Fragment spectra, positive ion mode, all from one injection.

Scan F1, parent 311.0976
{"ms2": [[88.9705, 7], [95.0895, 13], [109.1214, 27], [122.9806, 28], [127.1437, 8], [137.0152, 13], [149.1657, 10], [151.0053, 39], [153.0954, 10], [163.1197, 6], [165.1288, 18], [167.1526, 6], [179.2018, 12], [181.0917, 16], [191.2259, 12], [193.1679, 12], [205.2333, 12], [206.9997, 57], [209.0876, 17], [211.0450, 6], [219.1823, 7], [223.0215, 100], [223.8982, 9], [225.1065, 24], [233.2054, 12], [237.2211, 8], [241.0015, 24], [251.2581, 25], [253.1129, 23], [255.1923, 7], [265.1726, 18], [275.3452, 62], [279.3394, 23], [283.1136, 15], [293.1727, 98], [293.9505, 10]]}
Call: Likely siloxane background ion. A better scan would help confirm this. RT = 8.5 min

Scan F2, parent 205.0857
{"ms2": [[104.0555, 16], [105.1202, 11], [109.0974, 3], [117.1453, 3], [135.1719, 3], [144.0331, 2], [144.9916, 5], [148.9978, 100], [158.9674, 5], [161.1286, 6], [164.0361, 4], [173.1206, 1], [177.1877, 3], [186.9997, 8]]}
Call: Best ion formula, uncertain: C12H13O3+. A better scan would help confirm this. Much of the strong signal is not assigned to this ion. RT = 8.6 min

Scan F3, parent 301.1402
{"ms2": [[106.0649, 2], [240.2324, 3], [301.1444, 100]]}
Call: Ion formula C16H22NaO4+; adduct and structure open. Another ion of the same compound would help confirm this. RT = 8.6 min

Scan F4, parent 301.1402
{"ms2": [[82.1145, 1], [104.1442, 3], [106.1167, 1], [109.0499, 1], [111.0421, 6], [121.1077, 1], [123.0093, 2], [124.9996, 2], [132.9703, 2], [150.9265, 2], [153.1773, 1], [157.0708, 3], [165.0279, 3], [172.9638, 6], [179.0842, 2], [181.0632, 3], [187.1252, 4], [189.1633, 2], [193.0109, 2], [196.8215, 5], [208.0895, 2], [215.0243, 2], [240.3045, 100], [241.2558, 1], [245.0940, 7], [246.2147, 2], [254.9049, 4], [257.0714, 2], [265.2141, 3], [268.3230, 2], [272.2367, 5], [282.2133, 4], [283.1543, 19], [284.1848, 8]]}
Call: Ion formula C16H22NaO4+; adduct and structure open. Another ion of the same compound would help confirm this. RT = 8.6 min

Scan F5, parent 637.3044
{"ms2": [[147.1171, 1], [239.0471, 1], [295.1090, 1], [337.0242, 6, "C11H15O8P2+"], [393.0870, 15, "C15H23O8P2+"], [469.1179, 4], [525.1808, 34, "C25H35O8P2+"], [581.2436, 100, "C29H43O8P2+ loss of C4H8"], [637.3065, 16, "precursor"]]}
Call: [M+H]+ of C33H50O8P2; best candidate, uncertain: CC(C)(C)c1ccc(OP2(=O)OCC3(CO2)COP(=O)(Oc2ccc(C(C)(C)C)cc2C(C)(C)C)OC3)c(C(C)(C)C)c1. A better scan would help confirm this. RT = 8.6 min.
Structure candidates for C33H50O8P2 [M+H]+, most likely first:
  58% CC(C)(C)c1ccc(OP2(=O)OCC3(CO2)COP(=O)(Oc2ccc(C(C)(C)C)cc2C(C)(C)C)OC3)c(C(C)(C)C)c1
  42% none of these

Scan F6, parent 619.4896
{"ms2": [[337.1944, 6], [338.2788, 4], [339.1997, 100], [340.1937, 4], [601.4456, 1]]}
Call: Best ion formula, uncertain: C36H68NaO6+. A better scan would help confirm this. Much of the strong signal is not assigned to this ion. RT = 8.7 min

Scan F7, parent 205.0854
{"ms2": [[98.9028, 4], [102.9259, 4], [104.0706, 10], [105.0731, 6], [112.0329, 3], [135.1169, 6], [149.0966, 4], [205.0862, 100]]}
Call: Best ion formula, uncertain: C12H13O3+. A better scan would help confirm this. RT = 8.7 min

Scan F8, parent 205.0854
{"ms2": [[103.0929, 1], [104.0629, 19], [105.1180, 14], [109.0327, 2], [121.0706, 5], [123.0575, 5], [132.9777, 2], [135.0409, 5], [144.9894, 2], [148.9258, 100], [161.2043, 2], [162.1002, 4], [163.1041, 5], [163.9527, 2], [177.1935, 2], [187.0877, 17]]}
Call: Best ion formula, uncertain: C12H13O3+. A better scan would help confirm this. Much of the strong signal is not assigned to this ion. RT = 8.7 min

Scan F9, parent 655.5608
{"ms2": [[104.9922, 12], [121.0150, 1], [130.0432, 1], [237.0755, 2], [293.1311, 1], [301.1417, 6], [301.2112, 100, "C15H29N2O4+"], [306.8508, 2], [319.1421, 1], [322.8164, 7], [328.8337, 15], [369.1815, 3], [373.1612, 2], [375.1804, 8], [377.2000, 6], [377.2420, 7], [393.1930, 2], [458.6936, 2], [460.3561, 2], [501.3269, 2], [530.8932, 1], [543.1888, 4], [573.4146, 7], [599.2498, 9], [645.1911, 2]]}
Call: Best ion formula, uncertain: C38H75N2O6+. A better scan would help confirm this. RT = 8.7 min

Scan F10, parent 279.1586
{"ms2": [[95.0853, 2], [109.1005, 2], [137.1321, 2], [147.0063, 1], [149.0233, 100, "C8H5O3+"], [261.2186, 2], [274.6982, 1], [279.1557, 3, "precursor"]]}
Call: [M+H]+ of C16H22O4; a weak lead is Dibutyl phthalate, CCCCOC(=O)c1ccccc1C(=O)OCCCC or something close to it. Likely class: Benzene and substituted derivatives. RT = 8.8 min.
Structure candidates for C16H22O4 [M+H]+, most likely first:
  52% Dibutyl phthalate, CCCCOC(=O)c1ccccc1C(=O)OCCCC
  7% Diisobutyl phthalate, CC(C)COC(=O)c1ccccc1C(=O)OCC(C)C
  5% MEHP, CCCCC(CC)COC(=O)c1ccccc1C(=O)O
  36% none of these

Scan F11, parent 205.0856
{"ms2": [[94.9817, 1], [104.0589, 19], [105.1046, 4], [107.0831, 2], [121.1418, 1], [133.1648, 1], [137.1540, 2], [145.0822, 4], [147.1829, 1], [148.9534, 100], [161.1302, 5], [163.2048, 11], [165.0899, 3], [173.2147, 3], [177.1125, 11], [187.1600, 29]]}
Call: Ion formula C12H13O3+; adduct and structure open. A better scan would help confirm this. Much of the strong signal is not assigned to this ion. RT = 8.9 min

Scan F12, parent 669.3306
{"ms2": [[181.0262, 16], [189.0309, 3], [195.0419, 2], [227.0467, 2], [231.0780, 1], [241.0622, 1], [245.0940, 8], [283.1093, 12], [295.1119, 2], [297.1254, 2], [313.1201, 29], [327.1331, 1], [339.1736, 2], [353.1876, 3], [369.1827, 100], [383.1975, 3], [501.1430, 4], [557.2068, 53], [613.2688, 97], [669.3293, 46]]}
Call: Ranked ion formulas (unconfirmed): C41H46N2NaO5+, score 0.17. Neutral losses: C4H8 to 613.2688. RT = 9.0 min

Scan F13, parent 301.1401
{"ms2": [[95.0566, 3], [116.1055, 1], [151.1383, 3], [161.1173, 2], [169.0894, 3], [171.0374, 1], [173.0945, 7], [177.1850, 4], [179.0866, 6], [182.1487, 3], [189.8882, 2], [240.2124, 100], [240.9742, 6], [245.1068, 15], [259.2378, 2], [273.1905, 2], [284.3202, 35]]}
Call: Best ion formula, uncertain: C16H22NaO4+. A better scan would help confirm this. RT = 9.1 min

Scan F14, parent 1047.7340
{"ms2": [[104.1069, 50, "C5H14NO+"], [105.1102, 1], [124.9999, 3], [184.0734, 85, "C5H15NO4P+"], [185.0770, 2], [258.1104, 3], [341.3053, 2], [506.3606, 17, "C26H53NO6P+"], [507.3637, 3], [524.3715, 100], [525.3745, 16], [538.3871, 1]]}
Call: Ion formula C52H109N2O14P2+; adduct and structure open. RT = 9.1 min

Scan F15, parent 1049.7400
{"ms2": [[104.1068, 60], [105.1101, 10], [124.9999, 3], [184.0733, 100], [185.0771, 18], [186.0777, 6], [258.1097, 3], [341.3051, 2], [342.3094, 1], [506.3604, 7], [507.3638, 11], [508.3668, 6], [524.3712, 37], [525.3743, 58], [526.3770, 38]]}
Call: Best ion formula, uncertain: C52H109N2O14P2+. What was isolated is the M+2 isotope of that ion. RT = 9.1 min

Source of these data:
Organism or sample type: Homo sapiens
Instrument: LTQ Velos ETD
Preparation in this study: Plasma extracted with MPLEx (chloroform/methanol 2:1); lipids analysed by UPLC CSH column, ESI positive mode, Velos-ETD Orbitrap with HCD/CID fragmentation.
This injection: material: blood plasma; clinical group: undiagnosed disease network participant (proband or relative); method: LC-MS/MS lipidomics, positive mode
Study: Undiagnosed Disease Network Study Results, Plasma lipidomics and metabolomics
